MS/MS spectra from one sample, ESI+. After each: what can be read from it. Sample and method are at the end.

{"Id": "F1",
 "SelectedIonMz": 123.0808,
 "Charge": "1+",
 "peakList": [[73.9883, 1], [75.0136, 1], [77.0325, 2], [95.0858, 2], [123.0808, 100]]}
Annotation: Likely formula C8H10O ([M+H]+, ion C8H11O+). RT = 7.5 min

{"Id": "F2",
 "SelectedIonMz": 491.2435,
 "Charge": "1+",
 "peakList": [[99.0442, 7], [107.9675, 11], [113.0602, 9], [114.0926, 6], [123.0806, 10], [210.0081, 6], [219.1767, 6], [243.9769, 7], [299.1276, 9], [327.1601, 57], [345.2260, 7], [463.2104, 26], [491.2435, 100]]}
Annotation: By mass alone: 113.0602 C6H9O2+, 99.0442 C5H7O2+. RT = 7.1 min

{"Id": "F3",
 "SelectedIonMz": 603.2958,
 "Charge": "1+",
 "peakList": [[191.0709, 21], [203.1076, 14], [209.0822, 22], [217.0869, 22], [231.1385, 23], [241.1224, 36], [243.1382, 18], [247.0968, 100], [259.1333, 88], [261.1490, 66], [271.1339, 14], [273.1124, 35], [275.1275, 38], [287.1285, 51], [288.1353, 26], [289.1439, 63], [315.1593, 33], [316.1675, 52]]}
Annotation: Tentative formulas, best first: C36H43O8+ (score 0.72, explains 97%). Top candidate: [M+H]+ of C36H42O8. If C36H43O8+: fragments: 315.1593 C19H23O4+, 289.1439 C17H21O4+, 287.1285 C17H19O4+, 275.1275 C16H19O4+, 273.1124 C16H17O4+, 271.1339 C17H19O3+, 261.1490 C16H21O3+, 259.1333 C16H19O3+, 247.0968 C14H15O4+, 243.1382 C16H19O2+, 241.1224 C16H17O2+, 231.1385 C15H19O2+, 217.0869 C13H13O3+, 209.0822 C11H13O4+, 203.1076 C13H15O2+, 191.0709 C11H11O3+. RT = 7.2 min

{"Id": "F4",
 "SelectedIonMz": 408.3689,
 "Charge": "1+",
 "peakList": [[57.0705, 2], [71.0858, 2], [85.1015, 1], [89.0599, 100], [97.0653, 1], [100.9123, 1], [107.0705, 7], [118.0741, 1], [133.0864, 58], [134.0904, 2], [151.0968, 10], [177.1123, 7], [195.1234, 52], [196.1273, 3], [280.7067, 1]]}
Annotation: [M+NH4]+ of C22H46O5; a weak lead is 2-[2-[2-(2-tetradecoxyethoxy)ethoxy]ethoxy]ethanol, CCCCCCCCCCCCCCOCCOCCOCCOCCO or something close to it. (p = 0.65). RT = 7.1 min.
Assigned peaks: 107.0705 C4H11O3+; 151.0968 C6H15O4+; 195.1234 C8H19O5+
Ranked candidates for C22H46O5 [M+NH4]+: 2-[2-[2-(2-tetradecoxyethoxy)ethoxy]ethoxy]ethanol, CCCCCCCCCCCCCCOCCOCCOCCOCCO (0.65); other (0.35)

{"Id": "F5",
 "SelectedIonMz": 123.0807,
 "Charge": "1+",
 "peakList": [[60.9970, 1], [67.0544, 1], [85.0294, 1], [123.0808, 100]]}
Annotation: Likely formula C8H10O ([M+H]+, ion C8H11O+). RT = 7.4 min

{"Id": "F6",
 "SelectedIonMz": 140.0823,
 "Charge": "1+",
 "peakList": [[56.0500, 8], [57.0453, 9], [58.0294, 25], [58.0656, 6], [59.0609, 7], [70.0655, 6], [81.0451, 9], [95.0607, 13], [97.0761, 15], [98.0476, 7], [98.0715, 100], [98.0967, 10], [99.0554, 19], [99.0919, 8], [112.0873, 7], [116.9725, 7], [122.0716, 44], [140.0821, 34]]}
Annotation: Likely formula C6H9N3O ([M+H]+, ion C6H10N3O+). (p = 0.84). RT = 7.7 min.
Assigned peaks: 56.0500 C3H6N+ (loss of C3H4N2O); 57.0453 C2H5N2+ (loss of C4H5NO); 58.0294 C2H4NO+ (loss of C4H6N2); 58.0656 C3H8N+ (loss of C3H2N2O); 59.0609 C2H7N2+ (loss of C4H3NO); 70.0655 C4H8N+ (loss of C2H2N2O); 81.0451 C4H5N2+ (loss of C2H5NO); 95.0607 C5H7N2+ (loss of CH3NO); 97.0761 C5H9N2+ (loss of HNCO); 98.0715 C4H8N3+ (loss of C2H2O); 99.0554 C4H7N2O+ (loss of C2H3N); 112.0873 C5H10N3+ (loss of CO); 122.0716 C6H8N3+ (loss of H2O); 140.0821 C6H10N3O+ precursor

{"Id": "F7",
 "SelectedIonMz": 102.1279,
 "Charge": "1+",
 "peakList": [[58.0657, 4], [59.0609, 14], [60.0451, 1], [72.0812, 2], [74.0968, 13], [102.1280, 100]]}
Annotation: Ion formula C6H16N+; adduct and structure open. Likely class: Organonitrogen compounds. (p = 1.00). RT = 7.8 min.
Assigned peaks: 58.0657 C3H8N+ (loss of C3H8); 72.0812 C4H10N+ (loss of C2H6); 74.0968 C4H12N+ (loss of C2H4); 102.1280 C6H16N+ precursor

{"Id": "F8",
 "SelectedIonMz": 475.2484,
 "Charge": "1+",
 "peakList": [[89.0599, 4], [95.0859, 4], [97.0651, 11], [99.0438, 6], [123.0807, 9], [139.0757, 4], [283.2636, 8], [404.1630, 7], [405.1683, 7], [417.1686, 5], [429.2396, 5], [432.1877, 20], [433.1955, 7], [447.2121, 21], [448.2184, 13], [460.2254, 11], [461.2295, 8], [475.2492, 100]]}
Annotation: By mass alone: 97.0651 C6H9O+, 95.0859 C7H11+, 89.0599 C4H9O2+. Commonly read as 89.0599 (polyethylene glycol unit), though other structures fit. RT = 7.3 min

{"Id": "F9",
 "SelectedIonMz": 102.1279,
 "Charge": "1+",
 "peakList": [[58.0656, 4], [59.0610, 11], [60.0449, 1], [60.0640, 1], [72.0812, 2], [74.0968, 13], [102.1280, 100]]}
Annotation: [M+H]+ of C6H15N, probably Triethylamine, CCN(CC)CC. (p = 0.79). RT = 7.6 min.
Assigned peaks: 58.0656 C3H8N+ (loss of C3H8); 72.0812 C4H10N+ (loss of C2H6); 74.0968 C4H12N+ (loss of C2H4); 102.1280 C6H16N+ precursor
Ranked candidates for C6H15N [M+H]+: Triethylamine, CCN(CC)CC (0.79); other (0.21)

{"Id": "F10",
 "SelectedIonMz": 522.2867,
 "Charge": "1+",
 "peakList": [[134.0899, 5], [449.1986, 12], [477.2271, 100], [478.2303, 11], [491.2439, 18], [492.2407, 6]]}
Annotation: Mass differences fit CH5N to 491.2439. Tentative formulas, best first: C31H40NO6+ (score 0.27, explains 78%). RT = 7.0 min

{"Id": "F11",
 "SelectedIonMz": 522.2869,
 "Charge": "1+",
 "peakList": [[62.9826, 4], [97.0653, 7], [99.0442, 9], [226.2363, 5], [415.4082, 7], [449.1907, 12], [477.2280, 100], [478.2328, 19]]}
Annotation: By mass alone: 99.0442 C5H7O2+, 97.0653 C6H9O+. Tentative formulas, best first: C31H40NO6+ (score 0.19, explains 51%). RT = 7.1 min

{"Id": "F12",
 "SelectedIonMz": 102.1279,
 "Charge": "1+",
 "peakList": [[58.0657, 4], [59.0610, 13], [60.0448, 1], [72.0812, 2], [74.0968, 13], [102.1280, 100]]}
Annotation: Ion formula C6H16N+; adduct and structure open. Likely class: Organonitrogen compounds. (p = 1.00). RT = 7.7 min.
Assigned peaks: 58.0657 C3H8N+ (loss of C3H8); 72.0812 C4H10N+ (loss of C2H6); 74.0968 C4H12N+ (loss of C2H4); 102.1280 C6H16N+ precursor

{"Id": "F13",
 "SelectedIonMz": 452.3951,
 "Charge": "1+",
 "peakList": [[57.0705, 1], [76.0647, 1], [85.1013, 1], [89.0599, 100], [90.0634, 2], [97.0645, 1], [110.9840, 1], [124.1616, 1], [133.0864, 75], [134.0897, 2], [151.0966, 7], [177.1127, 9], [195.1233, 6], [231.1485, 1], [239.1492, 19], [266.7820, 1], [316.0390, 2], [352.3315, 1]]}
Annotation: [M+NH4]+ of C24H50O6; probably CCCCCCCCCCCCCCOCCOCCOCCOCCOCCO or a near isomer. (p = 0.73). RT = 7.1 min.
Assigned peaks: 151.0966 C6H15O4+; 195.1233 C8H19O5+; 239.1492 C10H23O6+
Ranked candidates for C24H50O6 [M+NH4]+: CCCCCCCCCCCCCCOCCOCCOCCOCCOCCO (0.73); other (0.27)

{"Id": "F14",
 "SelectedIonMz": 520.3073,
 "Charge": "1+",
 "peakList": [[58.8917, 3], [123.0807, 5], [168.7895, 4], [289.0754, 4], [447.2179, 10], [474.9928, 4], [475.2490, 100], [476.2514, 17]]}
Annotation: Mass differences fit C2H7N to 475.2490. Tentative formulas, best first: C32H42NO5+ (score 0.44, explains 64%). RT = 7.4 min

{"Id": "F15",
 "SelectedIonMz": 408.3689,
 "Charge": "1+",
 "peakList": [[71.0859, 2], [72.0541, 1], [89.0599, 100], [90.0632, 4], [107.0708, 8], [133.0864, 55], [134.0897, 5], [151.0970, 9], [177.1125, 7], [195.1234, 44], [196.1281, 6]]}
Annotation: [M+NH4]+ of C22H46O5; a weak lead is 2-[2-[2-(2-tetradecoxyethoxy)ethoxy]ethoxy]ethanol, CCCCCCCCCCCCCCOCCOCCOCCOCCO or something close to it. Likely class: Organooxygen compounds. (p = 0.65). RT = 7.1 min.
Assigned peaks: 107.0708 C4H11O3+; 151.0970 C6H15O4+; 195.1234 C8H19O5+
Ranked candidates for C22H46O5 [M+NH4]+: 2-[2-[2-(2-tetradecoxyethoxy)ethoxy]ethoxy]ethanol, CCCCCCCCCCCCCCOCCOCCOCCOCCO (0.65); other (0.35)

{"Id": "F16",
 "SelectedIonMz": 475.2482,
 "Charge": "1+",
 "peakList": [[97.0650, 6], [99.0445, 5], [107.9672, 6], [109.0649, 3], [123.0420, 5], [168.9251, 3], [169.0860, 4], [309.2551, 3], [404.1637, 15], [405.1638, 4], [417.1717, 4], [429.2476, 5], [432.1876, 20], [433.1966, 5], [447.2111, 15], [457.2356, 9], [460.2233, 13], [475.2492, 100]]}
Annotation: By mass alone: 109.0649 C7H9O+, 99.0445 C5H7O2+, 97.0650 C6H9O+. RT = 7.2 min

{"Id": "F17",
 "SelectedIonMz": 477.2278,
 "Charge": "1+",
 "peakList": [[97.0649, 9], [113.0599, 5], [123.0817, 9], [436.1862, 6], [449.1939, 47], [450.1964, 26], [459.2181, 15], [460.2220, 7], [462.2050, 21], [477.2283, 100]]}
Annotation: Mass differences fit H2O to 459.2181. By mass alone: 113.0599 C6H9O2+, 97.0649 C6H9O+. RT = 7.0 min

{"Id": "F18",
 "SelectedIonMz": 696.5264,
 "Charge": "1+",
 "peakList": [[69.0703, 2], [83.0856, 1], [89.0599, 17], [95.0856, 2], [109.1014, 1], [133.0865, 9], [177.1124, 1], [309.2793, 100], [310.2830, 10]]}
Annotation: [M+NH4]+ of C36H70O11; a weak lead is CCCCCCCCC=CCCCCCCCC(=O)OCCOCCOCCOCCOCCOCCOCCOCCOCCO or something close to it. (p = 0.65). RT = 7.5 min.
Assigned peaks: 89.0599 C4H9O2+; 133.0865 C6H13O3+; 309.2793 C20H37O2+
Ranked candidates for C36H70O11 [M+NH4]+: CCCCCCCCC=CCCCCCCCC(=O)OCCOCCOCCOCCOCCOCCOCCOCCOCCO (0.65); other (0.35)

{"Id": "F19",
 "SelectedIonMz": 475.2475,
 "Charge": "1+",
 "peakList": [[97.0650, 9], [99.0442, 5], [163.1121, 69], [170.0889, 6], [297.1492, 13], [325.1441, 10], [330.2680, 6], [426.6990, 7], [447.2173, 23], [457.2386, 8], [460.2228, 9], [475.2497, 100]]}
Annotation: Mass differences fit H2O to 457.2386, C2H4 to 447.2173. By mass alone: 163.1121 C11H15O+, 99.0442 C5H7O2+, 97.0650 C6H9O+. Tentative formulas, best first: C22H39N2O7S+ (score 0.40, explains 79%). RT = 7.1 min

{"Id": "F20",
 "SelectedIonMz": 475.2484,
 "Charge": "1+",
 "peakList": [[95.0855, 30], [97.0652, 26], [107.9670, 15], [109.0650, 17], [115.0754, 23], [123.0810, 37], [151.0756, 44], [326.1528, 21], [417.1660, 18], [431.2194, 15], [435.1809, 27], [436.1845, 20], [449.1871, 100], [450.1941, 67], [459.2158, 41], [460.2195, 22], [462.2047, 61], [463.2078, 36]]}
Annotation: By mass alone: 115.0754 C6H11O2+, 109.0650 C7H9O+, 97.0652 C6H9O+, 95.0855 C7H11+. RT = 7.4 min

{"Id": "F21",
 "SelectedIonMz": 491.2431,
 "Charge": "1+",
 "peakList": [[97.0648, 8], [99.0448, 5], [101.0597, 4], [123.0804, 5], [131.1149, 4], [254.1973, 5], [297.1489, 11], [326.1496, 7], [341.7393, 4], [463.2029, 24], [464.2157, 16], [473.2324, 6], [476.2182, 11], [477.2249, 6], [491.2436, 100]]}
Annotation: Mass differences fit H2O to 473.2324. By mass alone: 101.0597 C5H9O2+, 99.0448 C5H7O2+, 97.0648 C6H9O+. RT = 7.1 min

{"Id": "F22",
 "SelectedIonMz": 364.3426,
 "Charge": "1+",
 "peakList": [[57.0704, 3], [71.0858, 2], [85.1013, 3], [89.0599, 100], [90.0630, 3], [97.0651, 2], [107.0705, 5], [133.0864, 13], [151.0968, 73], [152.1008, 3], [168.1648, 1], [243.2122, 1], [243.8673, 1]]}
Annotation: [M+NH4]+ of C20H42O4; a weak lead is 2-[2-(2-tetradecoxyethoxy)ethoxy]ethanol, CCCCCCCCCCCCCCOCCOCCOCCO or something close to it. Likely class: Organooxygen compounds. (p = 0.60). RT = 7.1 min.
Assigned peaks: 107.0705 C4H11O3+; 151.0968 C6H15O4+
Ranked candidates for C20H42O4 [M+NH4]+: 2-[2-(2-tetradecoxyethoxy)ethoxy]ethanol, CCCCCCCCCCCCCCOCCOCCOCCO (0.60); other (0.40)

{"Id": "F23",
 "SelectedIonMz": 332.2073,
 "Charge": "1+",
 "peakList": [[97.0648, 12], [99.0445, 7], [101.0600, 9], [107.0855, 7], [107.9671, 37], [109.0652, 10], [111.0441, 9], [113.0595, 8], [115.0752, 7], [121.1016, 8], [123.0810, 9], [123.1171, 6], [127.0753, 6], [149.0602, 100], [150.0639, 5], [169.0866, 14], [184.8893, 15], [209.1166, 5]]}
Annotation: Likely formula C16H26O6 ([M+NH4]+, ion C16H30NO6+). A better scan would help confirm this. (p = 0.80). RT = 7.7 min.
Assigned peaks: 97.0648 C6H9O+; 99.0445 C5H7O2+; 101.0600 C5H9O2+; 107.0855 C8H11+; 109.0652 C7H9O+; 111.0441 C6H7O2+; 113.0595 C6H9O2+; 115.0752 C6H11O2+; 121.1016 C9H13+; 123.1171 C9H15+; 127.0753 C7H11O2+; 149.0602 C9H9O2+; 169.0866 C9H13O3+

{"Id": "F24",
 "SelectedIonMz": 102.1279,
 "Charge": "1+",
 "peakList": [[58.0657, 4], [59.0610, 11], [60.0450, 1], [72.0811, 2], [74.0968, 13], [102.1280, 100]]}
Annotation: [M+H]+ of C6H15N, probably Triethylamine, CCN(CC)CC. (p = 0.72). RT = 7.4 min.
Assigned peaks: 58.0657 C3H8N+ (loss of C3H8); 72.0811 C4H10N+ (loss of C2H6); 74.0968 C4H12N+ (loss of C2H4); 102.1280 C6H16N+ precursor
Ranked candidates for C6H15N [M+H]+: Triethylamine, CCN(CC)CC (0.72); other (0.28)

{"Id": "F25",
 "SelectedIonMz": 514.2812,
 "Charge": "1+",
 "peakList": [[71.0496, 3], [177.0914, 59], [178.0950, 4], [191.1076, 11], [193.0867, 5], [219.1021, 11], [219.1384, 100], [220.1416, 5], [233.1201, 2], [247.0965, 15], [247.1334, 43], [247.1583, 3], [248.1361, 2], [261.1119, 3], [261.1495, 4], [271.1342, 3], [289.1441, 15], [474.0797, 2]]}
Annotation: Ion formula probably C29H40NO7+. (p = 0.60). RT = 6.8 min.
Assigned peaks: 177.0914 C11H13O2+; 191.1076 C12H15O2+; 193.0867 C11H13O3+; 219.1021 C13H15O3+; 219.1384 C14H19O2+; 247.0965 C14H15O4+; 247.1334 C15H19O3+; 261.1495 C16H21O3+; 289.1441 C17H21O4+
Ranked candidates for C29H36O7 [M+NH4]+: CCCc1c(OCCCOc2ccc(C(C)=O)c(O)c2CC2CC2)ccc2c1OC(C(=O)OC)CC2 (0.04); C=CCc1c(OCCCOc2ccc3c(c2CCC)OC(C(=O)OC)CC3)ccc(C(C)=O)c1OC (0.04); CCCc1c(OCCCOc2ccc(C(C)=O)c(OC)c2CC2CC2)ccc2c1OC(C(=O)O)CC2 (0.03); other (0.89)

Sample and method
Species: Homo sapiens
Mass spectrometer: Q Exactive
Method: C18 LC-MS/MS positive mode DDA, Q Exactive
Treatment: peroxymonosulfate bleaching
Material: tooth crown (enamel and dentin)
Study: phase 3 300 human teeth samples
